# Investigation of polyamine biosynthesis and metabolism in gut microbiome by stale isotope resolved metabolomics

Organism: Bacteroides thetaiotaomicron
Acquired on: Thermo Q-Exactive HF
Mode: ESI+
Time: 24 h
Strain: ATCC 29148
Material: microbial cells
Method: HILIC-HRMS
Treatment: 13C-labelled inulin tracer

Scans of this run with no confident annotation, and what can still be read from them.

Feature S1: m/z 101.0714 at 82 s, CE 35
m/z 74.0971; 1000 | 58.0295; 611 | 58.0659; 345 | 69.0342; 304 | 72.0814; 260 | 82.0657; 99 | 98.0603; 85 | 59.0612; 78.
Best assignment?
Ion formula probably C4H9N2O+. The spectrum may be mixed.

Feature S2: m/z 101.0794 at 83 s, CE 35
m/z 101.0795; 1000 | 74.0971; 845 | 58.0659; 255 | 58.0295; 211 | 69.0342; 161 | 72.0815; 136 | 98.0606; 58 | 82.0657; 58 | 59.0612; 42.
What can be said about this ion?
No confident match or formula.

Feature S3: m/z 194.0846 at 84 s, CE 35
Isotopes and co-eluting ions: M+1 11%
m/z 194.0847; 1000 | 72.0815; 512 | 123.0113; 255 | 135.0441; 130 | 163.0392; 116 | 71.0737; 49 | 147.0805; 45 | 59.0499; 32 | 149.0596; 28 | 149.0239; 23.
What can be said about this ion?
Ion formula probably C7H16NO3S+. Confidence 0.77.
Annotated peaks: m/z 194.0847 C7H16NO3S+ precursor | m/z 123.0113 C3H7O3S+ | m/z 72.0815 C4H10N+ | m/z 59.0499 C3H7O+

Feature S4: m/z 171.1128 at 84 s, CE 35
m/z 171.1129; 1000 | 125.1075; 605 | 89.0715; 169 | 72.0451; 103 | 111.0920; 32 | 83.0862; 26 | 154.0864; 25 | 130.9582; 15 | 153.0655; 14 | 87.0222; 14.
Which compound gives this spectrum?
Ion C8H15N2O2+, likely [M+H]+ of C8H14N2O2; structure open. Likely class: Carboxylic acids and derivatives. Confidence 0.84. The spectrum may be mixed.
Annotated peaks: m/z 171.1129 C8H15N2O2+ precursor | m/z 154.0864 C8H12NO2+ | m/z 125.1075 C7H13N2+ | m/z 111.0920 C6H11N2+ | m/z 89.0715 C3H9N2O+ | m/z 83.0862 C6H11+ | m/z 72.0451 C3H6NO+

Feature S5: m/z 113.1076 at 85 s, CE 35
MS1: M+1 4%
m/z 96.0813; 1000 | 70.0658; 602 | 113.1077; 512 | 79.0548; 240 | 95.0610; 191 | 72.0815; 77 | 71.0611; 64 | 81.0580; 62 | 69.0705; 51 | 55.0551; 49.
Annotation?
Ion C6H13N2+, likely [M+H]+ of C6H12N2; structure open. Confidence 0.87.
Annotated peaks: m/z 113.1077 C6H13N2+ precursor | m/z 96.0813 C6H10N+ | m/z 72.0815 C4H10N+ | m/z 71.0611 C3H7N2+ | m/z 70.0658 C4H8N+ | m/z 69.0705 C5H9+ | m/z 55.0551 C4H7+

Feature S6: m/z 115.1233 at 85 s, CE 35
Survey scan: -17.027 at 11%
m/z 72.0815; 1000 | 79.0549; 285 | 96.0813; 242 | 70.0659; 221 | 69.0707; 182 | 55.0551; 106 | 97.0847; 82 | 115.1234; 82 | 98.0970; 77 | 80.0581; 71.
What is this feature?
Ion C6H15N2+, likely [M+H]+ of C6H14N2; structure open. Confidence 0.86.
Annotated peaks: m/z 115.1234 C6H15N2+ precursor | m/z 98.0970 C6H12N+ | m/z 72.0815 C4H10N+ | m/z 70.0659 C4H8N+ | m/z 69.0707 C5H9+ | m/z 55.0551 C4H7+

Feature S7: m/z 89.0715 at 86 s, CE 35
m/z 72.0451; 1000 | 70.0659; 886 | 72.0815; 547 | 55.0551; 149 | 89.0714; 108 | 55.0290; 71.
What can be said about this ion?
Ion C3H9N2O+, likely [M+H]+ of C3H8N2O; structure open. The spectrum may be mixed.

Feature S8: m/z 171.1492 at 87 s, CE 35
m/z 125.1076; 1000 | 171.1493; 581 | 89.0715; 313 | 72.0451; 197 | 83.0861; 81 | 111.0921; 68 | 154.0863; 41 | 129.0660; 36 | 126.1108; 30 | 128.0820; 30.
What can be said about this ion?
Ion C9H19N2O+, likely [M+H]+ of C9H18N2O; structure open. Confidence 0.81. The spectrum may be mixed.
Annotated peaks: m/z 171.1493 C9H19N2O+ precursor | m/z 125.1076 C7H13N2+ | m/z 111.0921 C6H11N2+ | m/z 89.0715 C3H9N2O+ | m/z 83.0861 C6H11+ | m/z 72.0451 C3H6NO+

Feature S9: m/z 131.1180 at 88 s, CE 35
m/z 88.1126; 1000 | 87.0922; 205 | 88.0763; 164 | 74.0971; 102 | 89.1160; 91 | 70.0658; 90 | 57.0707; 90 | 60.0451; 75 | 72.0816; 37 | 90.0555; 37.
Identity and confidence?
Ion C6H15N2O+, likely [M+H]+ of C6H14N2O; structure open. Confidence 0.86. The spectrum may be mixed.
Annotated peaks: m/z 88.1126 C5H14N+ | m/z 88.0763 C4H10NO+ | m/z 87.0922 C4H11N2+ | m/z 74.0971 C4H12N+ | m/z 70.0658 C4H8N+ | m/z 60.0451 C2H6NO+ | m/z 57.0707 C4H9+

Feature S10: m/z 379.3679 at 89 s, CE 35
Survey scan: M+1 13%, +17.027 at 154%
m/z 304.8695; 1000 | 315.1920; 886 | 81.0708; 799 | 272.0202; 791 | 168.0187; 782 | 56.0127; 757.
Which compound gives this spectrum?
Ion formula probably C24H47N2O+. Another ion of the same compound would help confirm this. Some main peaks are unassigned, so the spectrum may be mixed.

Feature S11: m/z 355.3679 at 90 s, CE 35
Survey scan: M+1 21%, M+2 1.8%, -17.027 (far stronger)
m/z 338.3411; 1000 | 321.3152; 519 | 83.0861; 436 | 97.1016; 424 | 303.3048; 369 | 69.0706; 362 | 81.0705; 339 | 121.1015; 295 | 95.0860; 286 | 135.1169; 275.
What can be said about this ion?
The ion is C22H47N2O+. Confidence 0.98.
Annotated peaks: m/z 135.1169 C10H15+ | m/z 121.1015 C9H13+ | m/z 97.1016 C7H13+ | m/z 95.0860 C7H11+ | m/z 83.0861 C6H11+ | m/z 81.0705 C6H9+ | m/z 69.0706 C5H9+

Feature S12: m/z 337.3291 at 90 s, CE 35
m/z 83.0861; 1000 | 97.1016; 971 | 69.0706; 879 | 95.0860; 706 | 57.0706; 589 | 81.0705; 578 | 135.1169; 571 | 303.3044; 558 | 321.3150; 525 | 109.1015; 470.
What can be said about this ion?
Low-mass fragments fit 135.1169 C10H15+, 109.1015 C8H13+, 97.1016 C7H13+, 95.0860 C7H11+, 83.0861 C6H11+, 81.0705 C6H9+, 69.0706 C5H9+.

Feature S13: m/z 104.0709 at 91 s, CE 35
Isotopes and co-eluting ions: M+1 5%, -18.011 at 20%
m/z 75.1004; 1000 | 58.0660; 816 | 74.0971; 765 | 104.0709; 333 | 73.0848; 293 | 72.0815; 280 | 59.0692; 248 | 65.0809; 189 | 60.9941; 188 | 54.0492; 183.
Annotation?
The ion is C4H10NO2+.

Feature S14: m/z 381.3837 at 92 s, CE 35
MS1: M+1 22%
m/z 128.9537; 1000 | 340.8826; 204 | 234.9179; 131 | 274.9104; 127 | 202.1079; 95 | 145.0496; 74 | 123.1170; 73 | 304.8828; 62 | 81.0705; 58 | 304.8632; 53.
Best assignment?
Low-mass fragments fit 123.1170 C9H15+, 81.0705 C6H9+.

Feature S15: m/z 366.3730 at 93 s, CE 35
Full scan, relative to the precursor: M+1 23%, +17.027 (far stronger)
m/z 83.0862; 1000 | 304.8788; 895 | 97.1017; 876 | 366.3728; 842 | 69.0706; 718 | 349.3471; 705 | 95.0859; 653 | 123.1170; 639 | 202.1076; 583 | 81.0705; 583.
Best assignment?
Ion C24H48NO+, likely [M+H]+ of C24H47NO; structure open. Likely class: Fatty Acyls. Confidence 0.92.
Annotated peaks: m/z 366.3728 C24H48NO+ precursor | m/z 349.3471 C24H45O+ | m/z 123.1170 C9H15+ | m/z 97.1017 C7H13+ | m/z 95.0859 C7H11+ | m/z 83.0862 C6H11+ | m/z 81.0705 C6H9+ | m/z 69.0706 C5H9+
